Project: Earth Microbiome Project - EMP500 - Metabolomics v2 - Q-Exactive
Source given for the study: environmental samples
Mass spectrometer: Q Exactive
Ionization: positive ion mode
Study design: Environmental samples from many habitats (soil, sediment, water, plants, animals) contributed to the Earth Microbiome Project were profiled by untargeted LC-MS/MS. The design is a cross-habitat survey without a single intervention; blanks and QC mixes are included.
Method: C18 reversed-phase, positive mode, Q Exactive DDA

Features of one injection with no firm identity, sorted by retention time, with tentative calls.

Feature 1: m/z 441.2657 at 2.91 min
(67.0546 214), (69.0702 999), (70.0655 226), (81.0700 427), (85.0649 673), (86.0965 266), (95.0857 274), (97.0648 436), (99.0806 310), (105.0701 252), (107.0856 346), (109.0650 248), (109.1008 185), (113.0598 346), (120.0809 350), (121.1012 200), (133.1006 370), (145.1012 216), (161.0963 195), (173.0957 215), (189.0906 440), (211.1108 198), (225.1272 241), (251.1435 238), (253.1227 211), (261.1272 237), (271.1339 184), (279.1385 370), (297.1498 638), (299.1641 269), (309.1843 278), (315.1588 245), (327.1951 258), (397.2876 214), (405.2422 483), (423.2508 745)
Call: Fragments with one fitting formula: 173.0957 C12H13O+, 120.0809 C8H10N+, 113.0598 C6H9O2+, 109.1008 C8H13+, 109.0650 C7H9O+, 107.0856 C8H11+, 105.0701 C8H9+, 99.0806 C6H11O+, 97.0648 C6H9O+, 95.0857 C7H11+, 86.0965 C5H12N+, 85.0649 C5H9O+, 81.0700 C6H9+, 70.0655 C4H8N+, 69.0702 C5H9+, 67.0546 C5H7+. Often a marker: 120.0809 (phenylalanine immonium), 86.0965 (leucine or isoleucine immonium), 70.0655 (proline immonium); isomers are possible. Formula: undetermined. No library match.

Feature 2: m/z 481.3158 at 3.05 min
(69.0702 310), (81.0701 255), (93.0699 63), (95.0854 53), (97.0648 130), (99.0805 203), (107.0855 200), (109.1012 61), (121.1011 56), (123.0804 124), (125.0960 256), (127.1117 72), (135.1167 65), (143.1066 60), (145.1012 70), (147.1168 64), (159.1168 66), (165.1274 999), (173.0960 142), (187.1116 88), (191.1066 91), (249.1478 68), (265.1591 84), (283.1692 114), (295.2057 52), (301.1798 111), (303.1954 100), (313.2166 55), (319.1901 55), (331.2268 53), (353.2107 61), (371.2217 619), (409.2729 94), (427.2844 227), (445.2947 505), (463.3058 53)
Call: [M+H]+ of C27H44O7, probably Ecdysterone, CC(C)(O)CCC(O)C(C)(O)C1CCC2(O)C3=CC(=O)C4CC(O)C(O)CC4(C)C3CCC12C. Likely class: Steroids and steroid derivatives.
Fragment ions: 69.0702 = C5H9+ | 81.0701 = C6H9+ | 93.0699 = C7H9+ | 95.0854 = C7H11+ | 97.0648 = C6H9O+ | 99.0805 = C6H11O+ | 107.0855 = C8H11+ | 109.1012 = C8H13+ | 123.0804 = C8H11O+ | 125.0960 = C8H13O+ | 127.1117 = C8H15O+ | 143.1066 = C8H15O2+ | 165.1274 = C11H17O+ | 173.0960 = C12H13O+ | 187.1116 = C13H15O+ | 191.1066 = C12H15O2+ | 249.1478 = C15H21O3+ | 303.1954 = C19H27O3+ | 319.1901 = C19H27O4+ (*C1CCC2(O)C3=CC(=O)C4CC(O)C(O)CC4(C)C3CCC12C) | 331.2268 = C21H31O3+ | 409.2729 = C27H37O3+ loss of H8O4 | 427.2844 = C27H39O4+ loss of 3 H2O | 445.2947 = C27H41O5+ loss of 2 H2O | 463.3058 = C27H43O6+ loss of H2O
Candidates for C27H44O7 [M+H]+, with the chance of each: Ecdysterone, CC(C)(O)CCC(O)C(C)(O)C1CCC2(O)C3=CC(=O)C4CC(O)C(O)CC4(C)C3CCC12C (0.77) | CC(C)(O)CCC(O)C(C)(O)C1CCC(=O)C23CC(=O)C4CC(O)C(O)CC4(C)C2CCC13C (0.03) | other (0.20)

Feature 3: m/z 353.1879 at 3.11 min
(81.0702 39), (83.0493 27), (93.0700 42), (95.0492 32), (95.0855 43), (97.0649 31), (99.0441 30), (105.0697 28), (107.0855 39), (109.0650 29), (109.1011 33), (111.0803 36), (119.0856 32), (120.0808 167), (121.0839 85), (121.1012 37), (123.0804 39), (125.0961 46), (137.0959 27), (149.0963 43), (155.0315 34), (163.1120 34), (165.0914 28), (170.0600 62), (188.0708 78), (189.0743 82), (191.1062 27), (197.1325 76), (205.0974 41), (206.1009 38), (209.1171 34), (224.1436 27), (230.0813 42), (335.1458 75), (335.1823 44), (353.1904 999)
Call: Fragments with one fitting formula: 165.0914 C10H13O2+, 163.1120 C11H15O+, 149.0963 C10H13O+, 137.0959 C9H13O+, 125.0961 C8H13O+, 123.0804 C8H11O+, 120.0808 C8H10N+, 119.0856 C9H11+, 111.0803 C7H11O+, 109.1011 C8H13+, 109.0650 C7H9O+, 107.0855 C8H11+, 105.0697 C8H9+, 99.0441 C5H7O2+, 97.0649 C6H9O+, 95.0855 C7H11+, 95.0492 C6H7O+, 93.0700 C7H9+, 83.0493 C5H7O+, 81.0702 C6H9+. Often a marker: 120.0808 (phenylalanine immonium); isomers are possible. Formula: undetermined. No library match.

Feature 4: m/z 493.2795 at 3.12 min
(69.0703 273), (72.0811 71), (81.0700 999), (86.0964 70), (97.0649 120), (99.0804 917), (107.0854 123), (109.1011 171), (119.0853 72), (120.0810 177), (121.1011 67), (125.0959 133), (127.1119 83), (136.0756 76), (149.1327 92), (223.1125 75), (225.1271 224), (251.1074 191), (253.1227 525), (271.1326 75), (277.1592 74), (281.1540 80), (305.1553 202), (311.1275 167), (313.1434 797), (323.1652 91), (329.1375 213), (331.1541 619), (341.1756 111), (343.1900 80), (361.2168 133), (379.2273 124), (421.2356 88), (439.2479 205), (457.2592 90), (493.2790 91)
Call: Losses from the precursor: 3 H2O to 439.2479. Fragments with one fitting formula: 136.0756 C8H10NO+, 127.1119 C8H15O+, 125.0959 C8H13O+, 120.0810 C8H10N+, 119.0853 C9H11+, 109.1011 C8H13+, 107.0854 C8H11+, 99.0804 C6H11O+, 97.0649 C6H9O+, 86.0964 C5H12N+, 81.0700 C6H9+, 72.0811 C4H10N+, 69.0703 C5H9+. Often a marker: 120.0810 (phenylalanine immonium); isomers are possible. Formula: undetermined. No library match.

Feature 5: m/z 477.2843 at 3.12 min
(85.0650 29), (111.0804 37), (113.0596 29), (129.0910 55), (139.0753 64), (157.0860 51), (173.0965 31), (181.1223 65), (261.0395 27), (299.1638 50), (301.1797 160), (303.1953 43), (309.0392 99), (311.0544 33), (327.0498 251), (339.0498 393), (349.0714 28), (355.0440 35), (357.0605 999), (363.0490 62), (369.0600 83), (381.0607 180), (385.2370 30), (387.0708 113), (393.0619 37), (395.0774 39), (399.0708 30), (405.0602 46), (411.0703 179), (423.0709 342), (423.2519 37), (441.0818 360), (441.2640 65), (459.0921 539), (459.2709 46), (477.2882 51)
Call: Best ion formula, uncertain: C27H41O7+. This spectrum alone may not be enough to confirm it. Some main peaks are unassigned, so the spectrum may be mixed.

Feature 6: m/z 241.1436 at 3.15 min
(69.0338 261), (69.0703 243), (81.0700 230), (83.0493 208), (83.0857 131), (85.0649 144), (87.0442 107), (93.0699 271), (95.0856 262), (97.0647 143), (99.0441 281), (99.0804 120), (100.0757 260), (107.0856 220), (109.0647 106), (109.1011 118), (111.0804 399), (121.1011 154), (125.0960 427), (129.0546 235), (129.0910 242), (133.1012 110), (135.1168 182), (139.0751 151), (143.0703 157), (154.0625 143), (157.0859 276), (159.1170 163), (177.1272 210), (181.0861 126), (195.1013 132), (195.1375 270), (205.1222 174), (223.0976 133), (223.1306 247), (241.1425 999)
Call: Ion C13H21O4+, likely [M+H]+ of C13H20O4; structure open.
Fragment ions: 69.0338 = C4H5O+ | 69.0703 = C5H9+ | 81.0700 = C6H9+ | 83.0493 = C5H7O+ | 83.0857 = C6H11+ | 85.0649 = C5H9O+ | 87.0442 = C4H7O2+ | 93.0699 = C7H9+ | 95.0856 = C7H11+ | 97.0647 = C6H9O+ | 99.0441 = C5H7O2+ | 99.0804 = C6H11O+ | 107.0856 = C8H11+ | 109.0647 = C7H9O+ | 109.1011 = C8H13+ | 111.0804 = C7H11O+ | 125.0960 = C8H13O+ | 129.0546 = C6H9O3+ | 129.0910 = C7H13O2+ | 139.0751 = C8H11O2+ | 143.0703 = C7H11O3+ loss of C6H10O | 154.0625 = C8H10O3+• | 157.0859 = C8H13O3+ loss of C5H8O | 177.1272 = C12H17O+ loss of CH2O2 + H2O | 181.0861 = C10H13O3+ loss of C3H8O | 195.1013 = C11H15O3+ loss of C2H6O | 195.1375 = C12H19O2+ loss of CH2O2 | 205.1222 = C13H17O2+ loss of 2 H2O | 241.1425 = precursor

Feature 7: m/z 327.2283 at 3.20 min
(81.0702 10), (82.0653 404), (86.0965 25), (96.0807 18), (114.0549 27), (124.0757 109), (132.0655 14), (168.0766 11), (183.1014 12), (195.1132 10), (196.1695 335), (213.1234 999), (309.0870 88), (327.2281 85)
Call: Ranked ion formulas (unconfirmed): C17H31N2O4+ 0.73. Assuming C17H31N2O4+: peaks explained: 213.1234 C10H17N2O3+, 196.1695 C12H22NO+, 124.0757 C7H10NO+, 82.0653 C5H8N+. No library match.

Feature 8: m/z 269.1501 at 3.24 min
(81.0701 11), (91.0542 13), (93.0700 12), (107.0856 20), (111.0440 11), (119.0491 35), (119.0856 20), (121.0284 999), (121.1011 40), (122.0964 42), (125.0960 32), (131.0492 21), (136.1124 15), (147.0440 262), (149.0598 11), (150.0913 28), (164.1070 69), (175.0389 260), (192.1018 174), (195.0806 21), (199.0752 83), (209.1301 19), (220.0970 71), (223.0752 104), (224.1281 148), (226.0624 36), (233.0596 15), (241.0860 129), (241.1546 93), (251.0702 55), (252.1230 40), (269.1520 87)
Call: Reads as calcium adduct ion (CaC7H25N4O4+).

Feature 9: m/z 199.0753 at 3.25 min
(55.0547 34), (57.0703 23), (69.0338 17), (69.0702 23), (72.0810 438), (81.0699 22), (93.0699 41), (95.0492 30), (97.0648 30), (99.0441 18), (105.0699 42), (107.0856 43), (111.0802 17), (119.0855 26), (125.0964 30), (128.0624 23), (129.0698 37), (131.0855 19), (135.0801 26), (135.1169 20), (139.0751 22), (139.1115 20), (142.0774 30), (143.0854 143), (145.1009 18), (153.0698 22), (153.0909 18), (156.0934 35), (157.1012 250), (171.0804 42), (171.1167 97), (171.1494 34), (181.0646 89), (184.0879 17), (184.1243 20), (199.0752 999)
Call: Ion formula C13H11O2+; adduct and structure open.

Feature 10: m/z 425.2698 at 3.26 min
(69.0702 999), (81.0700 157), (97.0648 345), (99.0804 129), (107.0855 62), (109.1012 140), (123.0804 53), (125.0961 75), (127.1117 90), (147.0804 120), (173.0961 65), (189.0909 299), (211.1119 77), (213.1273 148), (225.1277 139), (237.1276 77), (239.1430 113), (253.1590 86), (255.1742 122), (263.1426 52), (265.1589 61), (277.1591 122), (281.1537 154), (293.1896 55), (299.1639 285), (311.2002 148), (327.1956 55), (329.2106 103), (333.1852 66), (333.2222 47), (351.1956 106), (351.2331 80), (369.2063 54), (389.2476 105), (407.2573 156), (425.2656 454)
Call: Best ion formula, uncertain: C27H37O4+. Another ion of the same compound would help confirm this.
Fragment ions: 69.0702 = C5H9+ | 81.0700 = C6H9+ | 97.0648 = C6H9O+ | 99.0804 = C6H11O+ | 107.0855 = C8H11+ | 109.1012 = C8H13+ | 123.0804 = C8H11O+ | 125.0961 = C8H13O+ | 127.1117 = C8H15O+ | 147.0804 = C10H11O+ | 173.0961 = C12H13O+ | 189.0909 = C12H13O2+ | 211.1119 = C15H15O+ | 213.1273 = C15H17O+ | 225.1277 = C16H17O+ | 237.1276 = C17H17O+ | 239.1430 = C17H19O+ | 253.1590 = C18H21O+ | 255.1742 = C18H23O+ | 263.1426 = C19H19O+ | 265.1589 = C19H21O+ | 277.1591 = C20H21O+ | 281.1537 = C19H21O2+ | 293.1896 = C21H25O+ | 299.1639 = C19H23O3+ | 311.2002 = C21H27O2+ | 327.1956 = C21H27O3+ loss of C6H10O | 329.2106 = C21H29O3+ loss of C6H8O | 333.2222 = C24H29O+ loss of C3H8O3 | 351.1956 = C23H27O3+ loss of C4H10O | 369.2063 = C23H29O4+ loss of C4H8 | 389.2476 = C27H33O2+ loss of 2 H2O | 407.2573 = C27H35O3+ loss of H2O | 425.2656 = precursor

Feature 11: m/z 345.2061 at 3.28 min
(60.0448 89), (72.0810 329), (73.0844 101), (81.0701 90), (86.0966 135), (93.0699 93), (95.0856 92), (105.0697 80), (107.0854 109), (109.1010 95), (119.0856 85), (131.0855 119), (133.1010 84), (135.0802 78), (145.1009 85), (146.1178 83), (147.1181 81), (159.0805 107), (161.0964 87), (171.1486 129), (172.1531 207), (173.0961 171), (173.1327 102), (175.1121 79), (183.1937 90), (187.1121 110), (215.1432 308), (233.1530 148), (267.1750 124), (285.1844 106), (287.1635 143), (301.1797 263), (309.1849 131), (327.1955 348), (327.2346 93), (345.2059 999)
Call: Losses from the precursor: H2O to 327.1955, 2 H2O to 309.1849, C2H4O2 to 285.1844. Fragments with one fitting formula: 146.1178 C7H16NO2+, 135.0802 C9H11O+, 119.0856 C9H11+, 109.1010 C8H13+, 107.0854 C8H11+, 105.0697 C8H9+, 95.0856 C7H11+, 93.0699 C7H9+, 86.0966 C5H12N+, 81.0701 C6H9+, 72.0810 C4H10N+, 60.0448 C2H6NO+. Often a marker: 86.0966 (leucine or isoleucine immonium); isomers are possible. Formula: undetermined. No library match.

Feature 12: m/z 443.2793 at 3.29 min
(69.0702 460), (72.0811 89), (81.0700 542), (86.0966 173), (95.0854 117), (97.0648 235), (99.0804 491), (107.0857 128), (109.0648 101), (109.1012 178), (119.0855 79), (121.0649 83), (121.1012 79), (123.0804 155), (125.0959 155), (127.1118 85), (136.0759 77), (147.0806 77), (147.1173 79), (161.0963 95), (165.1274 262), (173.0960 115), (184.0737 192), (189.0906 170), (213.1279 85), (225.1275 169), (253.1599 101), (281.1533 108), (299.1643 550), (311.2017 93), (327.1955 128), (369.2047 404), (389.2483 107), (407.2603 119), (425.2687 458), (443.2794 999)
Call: Losses from the precursor: H2O to 425.2687, 3 H2O to 389.2483. Fragments with one fitting formula: 165.1274 C11H17O+, 136.0759 C8H10NO+, 127.1118 C8H15O+, 125.0959 C8H13O+, 123.0804 C8H11O+, 121.0649 C8H9O+, 119.0855 C9H11+, 109.1012 C8H13+, 109.0648 C7H9O+, 107.0857 C8H11+, 99.0804 C6H11O+, 97.0648 C6H9O+, 95.0854 C7H11+, 86.0966 C5H12N+, 81.0700 C6H9+, 72.0811 C4H10N+, 69.0702 C5H9+. Formula: undetermined. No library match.

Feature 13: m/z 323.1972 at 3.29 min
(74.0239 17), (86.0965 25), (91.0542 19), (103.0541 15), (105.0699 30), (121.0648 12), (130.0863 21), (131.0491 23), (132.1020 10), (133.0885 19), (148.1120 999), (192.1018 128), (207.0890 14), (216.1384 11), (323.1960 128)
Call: Ion C17H27N2O4+, likely [M+H]+ of C17H26N2O4; structure open. A better scan would help confirm this.
Fragment ions: 148.1120 = C10H14N+ | 192.1018 = C11H14NO2+ | 323.1960 = precursor

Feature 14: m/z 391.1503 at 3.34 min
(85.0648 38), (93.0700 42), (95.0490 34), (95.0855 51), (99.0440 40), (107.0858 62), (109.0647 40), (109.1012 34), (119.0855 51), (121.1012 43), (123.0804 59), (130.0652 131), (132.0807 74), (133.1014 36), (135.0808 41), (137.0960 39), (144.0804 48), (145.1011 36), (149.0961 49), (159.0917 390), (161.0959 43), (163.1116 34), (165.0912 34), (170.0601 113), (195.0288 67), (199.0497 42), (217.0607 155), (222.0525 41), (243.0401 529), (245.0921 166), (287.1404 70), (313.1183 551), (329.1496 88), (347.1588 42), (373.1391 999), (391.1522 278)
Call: Best ion formula, uncertain: C19H23N2O7+. A better scan would help confirm this.
Fragment ions: 93.0700 = C7H9+ | 95.0855 = C7H11+ | 107.0858 = C8H11+ | 109.0647 = C7H9O+ | 119.0855 = C9H11+ | 123.0804 = C8H11O+ | 130.0652 = C9H8N+ | 132.0807 = C9H10N+ | 135.0808 = C9H11O+ | 144.0804 = C10H10N+ | 149.0961 = C10H13O+ | 159.0917 = C10H11N2+ | 170.0601 = C11H8NO+ | 195.0288 = C9H7O5+ | 199.0497 = C11H7N2O2+ | 217.0607 = C11H9N2O3+ | 243.0401 = C12H7N2O4+ | 245.0921 = C13H13N2O3+ | 313.1183 = C17H17N2O4+ loss of C2H6O3 | 329.1496 = C18H21N2O4+ loss of CH2O3 | 373.1391 = C19H21N2O6+ loss of H2O | 391.1522 = precursor
Candidates for C19H22N2O7 [M+H]+, with the chance of each: Cc1c(C=O)[nH]c(Cc2[nH]c(C(=O)O)c(C)c2CCC(=O)O)c1CCC(=O)O (0.17) | other (0.83)

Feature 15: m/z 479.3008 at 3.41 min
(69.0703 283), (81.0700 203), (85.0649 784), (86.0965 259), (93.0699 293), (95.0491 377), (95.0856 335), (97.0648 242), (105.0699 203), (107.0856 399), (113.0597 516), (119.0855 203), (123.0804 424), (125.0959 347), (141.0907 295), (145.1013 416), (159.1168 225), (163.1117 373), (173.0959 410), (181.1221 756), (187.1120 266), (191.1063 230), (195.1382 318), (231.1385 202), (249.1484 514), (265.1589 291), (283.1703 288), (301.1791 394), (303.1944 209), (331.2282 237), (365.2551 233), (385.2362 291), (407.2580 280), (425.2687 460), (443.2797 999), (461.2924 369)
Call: Losses from the precursor: 2 H2O to 443.2797, 3 H2O to 425.2687. Fragments with one fitting formula: 163.1117 C11H15O+, 141.0907 C8H13O2+, 125.0959 C8H13O+, 123.0804 C8H11O+, 119.0855 C9H11+, 113.0597 C6H9O2+, 107.0856 C8H11+, 105.0699 C8H9+, 97.0648 C6H9O+, 95.0856 C7H11+, 95.0491 C6H7O+, 93.0699 C7H9+, 86.0965 C5H12N+, 85.0649 C5H9O+, 81.0700 C6H9+, 69.0703 C5H9+. Often a marker: 86.0965 (leucine or isoleucine immonium); isomers are possible. Formula: undetermined. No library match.
